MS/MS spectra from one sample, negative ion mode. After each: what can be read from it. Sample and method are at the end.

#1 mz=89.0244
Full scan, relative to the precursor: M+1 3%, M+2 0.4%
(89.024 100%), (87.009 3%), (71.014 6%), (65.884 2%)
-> Likely formula C3H6O3 ([M-H]-, ion C3H5O3-). Confidence 0.88. Retention 384 s. Collision energy 40.
Peaks: 89.024 C3H5O3- (precursor); 71.014 C3H3O2- loss of H2O
Structure candidates for C3H6O3 [M-H]-, most likely first: prop-2-ene-1,1,2-triol, C=C(O)C(O)O, p=0.23; 1,1-dihydroxypropan-2-one, CC(=O)C(O)O, p=0.11; Dihydroxyacetone, O=C(CO)CO, p=0.08; Lactic acid, CC(O)C(=O)O, p=0.08; Methoxyacetic acid, COCC(=O)O, p=0.05; not listed, p=0.45

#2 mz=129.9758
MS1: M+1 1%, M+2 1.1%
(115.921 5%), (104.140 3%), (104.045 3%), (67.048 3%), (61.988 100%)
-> Likely inorganic or metal-containing ion. A better scan would help confirm this. Confidence 0.78. Retention 417 s. Collision energy 40.

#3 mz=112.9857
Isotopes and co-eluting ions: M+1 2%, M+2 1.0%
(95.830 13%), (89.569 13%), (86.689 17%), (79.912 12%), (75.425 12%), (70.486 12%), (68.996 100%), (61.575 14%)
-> Tentatively Trifluoroacetic acid, O=C(O)C(F)(F)F or a related isomer (C2HF3O2, [M-H]-). Confidence 0.52. Retention 397 s. Collision energy 40.
Peaks: 68.996 CF3- loss of CO2
Structure candidates for C2HF3O2 [M-H]-, most likely first: Trifluoroacetic acid, O=C(O)C(F)(F)F, p=0.49; not listed, p=0.51

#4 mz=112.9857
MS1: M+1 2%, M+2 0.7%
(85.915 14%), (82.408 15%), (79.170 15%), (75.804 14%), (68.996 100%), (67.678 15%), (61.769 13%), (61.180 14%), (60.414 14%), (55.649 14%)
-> Composition C2F3O2-; not identified further. A better scan would help confirm this. Much of the strong signal is not assigned to this ion. Retention 377 s. Collision energy 40.

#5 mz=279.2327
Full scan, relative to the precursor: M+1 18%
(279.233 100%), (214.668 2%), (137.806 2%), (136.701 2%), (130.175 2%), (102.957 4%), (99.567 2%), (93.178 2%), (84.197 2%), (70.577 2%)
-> Ion formula probably C18H31O2-. A better scan would help confirm this. Retention 409 s. Collision energy 40.

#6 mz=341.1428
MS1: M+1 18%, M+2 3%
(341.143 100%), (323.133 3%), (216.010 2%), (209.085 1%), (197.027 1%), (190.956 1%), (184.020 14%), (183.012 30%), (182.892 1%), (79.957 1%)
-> Likely formula C17H26O5S ([M-H]-, ion C17H25O5S-). Confidence 1.00. Retention 421 s. Collision energy 40.
Peaks: 341.143 C17H25O5S- (precursor); 323.133 C17H23O4S- loss of H2O; 184.020 C8H8O3S-•; 183.012 C8H7O3S-
Structure candidates for C17H26O5S [M-H]-, most likely first: 10-(4-sulfophenyl)undecanoic acid, CC(CCCCCCCCC(=O)O)c1ccc(S(=O)(=O)O)cc1, p=0.21; 9-(4-sulfophenyl)undecanoic acid, CCC(CCCCCCCC(=O)O)c1ccc(S(=O)(=O)O)cc1, p=0.05; not listed, p=0.74

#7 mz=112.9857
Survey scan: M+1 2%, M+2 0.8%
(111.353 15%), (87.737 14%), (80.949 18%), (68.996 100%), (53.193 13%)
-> [M-H]- of C2HF3O2; best candidate, uncertain: Trifluoroacetic acid, O=C(O)C(F)(F)F. A better scan would help confirm this. Confidence 0.54. Retention 417 s. Collision energy 40.
Peaks: 68.996 CF3- loss of CO2
Structure candidates for C2HF3O2 [M-H]-, most likely first: Trifluoroacetic acid, O=C(O)C(F)(F)F, p=0.54; 2,2-difluoro-2-hydroxyacetyl fluoride, O=C(F)C(O)(F)F, p=0.09; 3,3,4-trifluorodioxetane, FC1OOC1(F)F, p=0.04; not listed, p=0.33

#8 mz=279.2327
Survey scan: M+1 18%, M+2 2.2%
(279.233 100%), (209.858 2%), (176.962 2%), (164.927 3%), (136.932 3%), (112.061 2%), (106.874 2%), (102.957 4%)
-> Ion formula probably C18H31O2-. Retention 363 s. Collision energy 40.

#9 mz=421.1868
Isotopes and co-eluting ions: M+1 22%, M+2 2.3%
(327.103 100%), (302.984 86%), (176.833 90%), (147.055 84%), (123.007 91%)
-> Ion formula probably C22H29O8-. Much of the strong signal is not assigned to this ion. Retention 417 s. Collision energy 40.

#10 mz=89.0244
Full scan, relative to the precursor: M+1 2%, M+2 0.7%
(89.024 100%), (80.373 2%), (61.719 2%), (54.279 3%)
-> Composition C3H5O3-; not identified further. A better scan would help confirm this. Retention 398 s. Collision energy 40.

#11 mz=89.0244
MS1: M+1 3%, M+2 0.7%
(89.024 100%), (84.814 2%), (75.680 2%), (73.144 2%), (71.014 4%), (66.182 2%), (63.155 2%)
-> Composition C3H5O3-; not identified further. A better scan would help confirm this. Retention 428 s. Collision energy 40.

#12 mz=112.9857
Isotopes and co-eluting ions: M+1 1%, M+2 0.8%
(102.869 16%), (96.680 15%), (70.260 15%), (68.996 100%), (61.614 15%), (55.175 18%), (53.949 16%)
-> [M-H]- of C2HF3O2; best candidate, uncertain: Trifluoroacetic acid, O=C(O)C(F)(F)F. Confidence 0.58. Retention 410 s. Collision energy 40.
Peaks: 68.996 CF3- loss of CO2
Structure candidates for C2HF3O2 [M-H]-, most likely first: Trifluoroacetic acid, O=C(O)C(F)(F)F, p=0.58; 2,2-difluoro-2-hydroxyacetyl fluoride, O=C(F)C(O)(F)F, p=0.11; 3,3,4-trifluorodioxetane, FC1OOC1(F)F, p=0.04; not listed, p=0.27

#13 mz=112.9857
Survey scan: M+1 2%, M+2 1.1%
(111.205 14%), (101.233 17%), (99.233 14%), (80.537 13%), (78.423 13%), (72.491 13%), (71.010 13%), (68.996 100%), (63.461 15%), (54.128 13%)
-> Composition C2F3O2-; not identified further. A better scan would help confirm this. Much of the strong signal is not assigned to this ion. Retention 383 s. Collision energy 40.

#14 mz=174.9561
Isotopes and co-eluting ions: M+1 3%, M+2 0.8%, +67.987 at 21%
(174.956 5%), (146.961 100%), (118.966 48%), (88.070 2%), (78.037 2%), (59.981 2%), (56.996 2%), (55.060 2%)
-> Likely inorganic or metal-containing ion. A better scan would help confirm this. Confidence 0.76. Retention 382 s. Collision energy 40.

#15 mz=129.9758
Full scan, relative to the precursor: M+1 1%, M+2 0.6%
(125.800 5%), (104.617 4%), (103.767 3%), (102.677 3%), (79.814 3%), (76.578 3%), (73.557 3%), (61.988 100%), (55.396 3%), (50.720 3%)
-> Likely inorganic or metal-containing ion. A better scan would help confirm this. Confidence 0.78. Retention 407 s. Collision energy 40.

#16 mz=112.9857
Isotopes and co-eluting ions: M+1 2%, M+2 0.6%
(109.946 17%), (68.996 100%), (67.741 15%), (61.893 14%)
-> [M-H]- of C2HF3O2; best candidate, uncertain: Trifluoroacetic acid, O=C(O)C(F)(F)F. Confidence 0.60. Retention 427 s. Collision energy 40.
Peaks: 68.996 CF3- loss of CO2
Structure candidates for C2HF3O2 [M-H]-, most likely first: Trifluoroacetic acid, O=C(O)C(F)(F)F, p=0.60; 2,2-difluoro-2-hydroxyacetyl fluoride, O=C(F)C(O)(F)F, p=0.12; 3,3,4-trifluorodioxetane, FC1OOC1(F)F, p=0.05; not listed, p=0.23

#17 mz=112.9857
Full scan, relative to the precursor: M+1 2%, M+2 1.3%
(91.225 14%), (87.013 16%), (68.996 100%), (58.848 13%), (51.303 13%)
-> Likely Trifluoroacetic acid, O=C(O)C(F)(F)F (C2HF3O2, [M-H]-). A better scan would help confirm this. Confidence 0.78. Retention 400 s. Collision energy 40.
Peaks: 68.996 CF3- loss of CO2
Structure candidates for C2HF3O2 [M-H]-, most likely first: Trifluoroacetic acid, O=C(O)C(F)(F)F, p=0.78; not listed, p=0.22

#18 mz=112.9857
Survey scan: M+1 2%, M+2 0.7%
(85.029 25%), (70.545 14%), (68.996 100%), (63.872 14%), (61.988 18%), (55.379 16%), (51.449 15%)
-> Composition C2F3O2-; not identified further. Much of the strong signal is not assigned to this ion. Retention 424 s. Collision energy 40.

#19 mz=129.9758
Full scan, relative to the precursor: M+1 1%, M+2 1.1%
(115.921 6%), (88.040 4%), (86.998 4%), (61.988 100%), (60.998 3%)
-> Likely inorganic or metal-containing ion. A better scan would help confirm this. Confidence 0.78. Retention 382 s. Collision energy 40.

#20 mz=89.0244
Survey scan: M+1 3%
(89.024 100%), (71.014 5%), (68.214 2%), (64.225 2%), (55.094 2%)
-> Composition C3H5O3-; not identified further. A better scan would help confirm this. Retention 361 s. Collision energy 40.

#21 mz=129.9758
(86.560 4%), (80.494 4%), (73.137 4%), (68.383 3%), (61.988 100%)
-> Likely inorganic or metal-containing ion. A better scan would help confirm this. Confidence 0.78. Retention 366 s. Collision energy 40.

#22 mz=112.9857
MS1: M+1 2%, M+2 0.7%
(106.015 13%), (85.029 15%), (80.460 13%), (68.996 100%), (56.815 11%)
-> [M-H]- of C2HF3O2; best candidate, uncertain: Trifluoroacetic acid, O=C(O)C(F)(F)F. Likely class: Carboxylic acids and derivatives. Confidence 0.60. Retention 404 s. Collision energy 40.
Peaks: 68.996 CF3- loss of CO2
Structure candidates for C2HF3O2 [M-H]-, most likely first: Trifluoroacetic acid, O=C(O)C(F)(F)F, p=0.60; 2,2-difluoro-2-hydroxyacetyl fluoride, O=C(F)C(O)(F)F, p=0.12; 3,3,4-trifluorodioxetane, FC1OOC1(F)F, p=0.05; not listed, p=0.23

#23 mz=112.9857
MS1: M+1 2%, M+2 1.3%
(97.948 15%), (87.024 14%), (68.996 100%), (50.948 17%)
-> [M-H]- of C2HF3O2; best candidate, uncertain: Trifluoroacetic acid, O=C(O)C(F)(F)F. Likely class: Carboxylic acids and derivatives. Confidence 0.51. Retention 367 s. Collision energy 40.
Peaks: 68.996 CF3- loss of CO2
Structure candidates for C2HF3O2 [M-H]-, most likely first: Trifluoroacetic acid, O=C(O)C(F)(F)F, p=0.51; 2,2-difluoro-2-hydroxyacetyl fluoride, O=C(F)C(O)(F)F, p=0.11; 3,3,4-trifluorodioxetane, FC1OOC1(F)F, p=0.04; not listed, p=0.34

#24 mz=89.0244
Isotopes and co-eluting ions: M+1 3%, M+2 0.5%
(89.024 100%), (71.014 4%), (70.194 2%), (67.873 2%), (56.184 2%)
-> Composition C3H5O3-; not identified further. A better scan would help confirm this. Retention 411 s. Collision energy 40.

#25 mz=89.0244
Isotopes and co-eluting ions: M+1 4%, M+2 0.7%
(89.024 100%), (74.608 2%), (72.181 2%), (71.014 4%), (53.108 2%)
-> Composition C3H5O3-; not identified further. A better scan would help confirm this. Retention 374 s. Collision energy 40.

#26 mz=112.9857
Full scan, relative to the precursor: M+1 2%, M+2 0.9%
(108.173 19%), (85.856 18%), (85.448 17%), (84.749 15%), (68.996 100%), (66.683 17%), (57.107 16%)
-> Composition C2F3O2-; not identified further. A better scan would help confirm this. Much of the strong signal is not assigned to this ion. Retention 380 s. Collision energy 40.

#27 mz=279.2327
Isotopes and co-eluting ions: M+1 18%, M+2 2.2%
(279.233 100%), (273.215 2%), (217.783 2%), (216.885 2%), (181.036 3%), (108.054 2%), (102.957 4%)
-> Ion formula probably C18H31O2-. Retention 417 s. Collision energy 40.

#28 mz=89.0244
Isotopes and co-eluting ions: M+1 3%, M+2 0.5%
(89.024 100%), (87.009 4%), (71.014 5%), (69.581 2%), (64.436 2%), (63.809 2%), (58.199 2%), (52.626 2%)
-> Composition C3H5O3-; not identified further. A better scan would help confirm this. Retention 377 s. Collision energy 40.

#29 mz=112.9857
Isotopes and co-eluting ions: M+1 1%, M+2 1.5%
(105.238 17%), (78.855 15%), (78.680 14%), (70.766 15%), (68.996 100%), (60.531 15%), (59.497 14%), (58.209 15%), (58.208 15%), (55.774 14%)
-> Composition C2F3O2-; not identified further. A better scan would help confirm this. Much of the strong signal is not assigned to this ion. Retention 394 s. Collision energy 40.

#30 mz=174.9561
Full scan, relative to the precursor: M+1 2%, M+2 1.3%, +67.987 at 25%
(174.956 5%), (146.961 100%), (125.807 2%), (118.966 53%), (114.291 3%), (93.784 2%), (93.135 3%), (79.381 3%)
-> Probably not a sample metabolite as such: calcium adduct ion, CaC3H3O6-. A better scan would help confirm this. Confidence 0.87. Retention 433 s. Collision energy 40.

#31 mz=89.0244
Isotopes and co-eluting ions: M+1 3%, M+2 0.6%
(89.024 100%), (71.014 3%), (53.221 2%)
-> Likely formula C3H6O3 ([M-H]-, ion C3H5O3-). Likely class: Organooxygen compounds. A better scan would help confirm this. Confidence 0.91. Retention 367 s. Collision energy 40.
Peaks: 89.024 C3H5O3- (precursor); 71.014 C3H3O2- loss of H2O
Structure candidates for C3H6O3 [M-H]-, most likely first: Dihydroxyacetone, O=C(CO)CO, p=0.33; Lactic acid, CC(O)C(=O)O, p=0.15; 1,1-dihydroxypropan-2-one, CC(=O)C(O)O, p=0.09; not listed, p=0.43

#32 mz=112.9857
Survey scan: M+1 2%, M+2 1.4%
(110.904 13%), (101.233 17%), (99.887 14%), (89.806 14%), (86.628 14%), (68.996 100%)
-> [M-H]- of C2HF3O2; best candidate, uncertain: Trifluoroacetic acid, O=C(O)C(F)(F)F. Confidence 0.60. Retention 390 s. Collision energy 40.
Peaks: 68.996 CF3- loss of CO2
Structure candidates for C2HF3O2 [M-H]-, most likely first: Trifluoroacetic acid, O=C(O)C(F)(F)F, p=0.60; 2,2-difluoro-2-hydroxyacetyl fluoride, O=C(F)C(O)(F)F, p=0.12; 3,3,4-trifluorodioxetane, FC1OOC1(F)F, p=0.05; not listed, p=0.23

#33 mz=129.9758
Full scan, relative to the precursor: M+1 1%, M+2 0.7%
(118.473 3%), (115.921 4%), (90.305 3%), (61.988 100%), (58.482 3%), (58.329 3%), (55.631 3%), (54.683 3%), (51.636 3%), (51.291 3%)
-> Likely inorganic or metal-containing ion. Confidence 0.80. Retention 434 s. Collision energy 40.

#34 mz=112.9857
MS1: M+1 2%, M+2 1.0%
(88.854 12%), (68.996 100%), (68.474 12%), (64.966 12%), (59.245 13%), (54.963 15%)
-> [M-H]- of C2HF3O2; best candidate, uncertain: Trifluoroacetic acid, O=C(O)C(F)(F)F. Confidence 0.60. Retention 387 s. Collision energy 40.
Peaks: 68.996 CF3- loss of CO2
Structure candidates for C2HF3O2 [M-H]-, most likely first: Trifluoroacetic acid, O=C(O)C(F)(F)F, p=0.60; 2,2-difluoro-2-hydroxyacetyl fluoride, O=C(F)C(O)(F)F, p=0.12; 3,3,4-trifluorodioxetane, FC1OOC1(F)F, p=0.05; not listed, p=0.23

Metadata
Source: Mus musculus
Acquired on: Thermo Q Exactive HF hybrid Orbitrap
This injection: treatment: cold exposure 4 C; time: 2 days; method: negative mode, BEH C18; genotype: wild type; material: brown adipose tissue
Dataset: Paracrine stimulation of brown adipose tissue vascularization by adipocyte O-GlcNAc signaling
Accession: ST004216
